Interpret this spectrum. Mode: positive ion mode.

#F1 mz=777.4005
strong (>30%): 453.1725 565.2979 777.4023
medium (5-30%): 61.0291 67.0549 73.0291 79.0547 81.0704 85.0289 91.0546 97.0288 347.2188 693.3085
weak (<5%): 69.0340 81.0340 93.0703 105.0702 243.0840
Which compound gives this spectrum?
C39H62NaO14+; most likely C39H62O14 as [M+Na]+. No structure assigned. (p = 0.77). Retention time: 790 s.
Peaks:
  777.4023: C39H62NaO14+ (precursor)
  693.3085: C33H50NaO14+ (loss of C6H12)
  565.2979: C28H46NaO10+
  453.1725: C20H30NaO10+
  347.2188: C19H32NaO4+
  243.0840: C9H16NaO6+
  105.0702: C8H9+
  97.0288: C5H5O2+
  93.0703: C7H9+
  91.0546: C7H7+
  85.0289: C4H5O2+
  81.0704: C6H9+
  81.0340: C5H5O+
  79.0547: C6H7+
  73.0291: C3H5O2+
  69.0340: C4H5O+
  67.0549: C5H7+
  61.0291: C2H5O2+

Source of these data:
Sample origin: Arabidopsis thaliana
Mass spectrometer: Q Exactive
Study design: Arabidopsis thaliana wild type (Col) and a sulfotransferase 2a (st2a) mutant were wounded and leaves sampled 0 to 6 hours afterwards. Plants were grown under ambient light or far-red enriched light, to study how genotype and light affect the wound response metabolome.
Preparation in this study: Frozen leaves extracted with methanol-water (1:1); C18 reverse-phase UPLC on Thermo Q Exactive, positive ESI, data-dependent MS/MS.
Extract: methanol-water (1:1)
Time: 0 h after wounding
Material: leaves
Method: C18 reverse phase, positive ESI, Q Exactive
Setting: ambient light
Genotype: sulfotransferase 2a mutant
Treatment: wounding
Data set: Athaliana WT mutant 0-6h positive mode
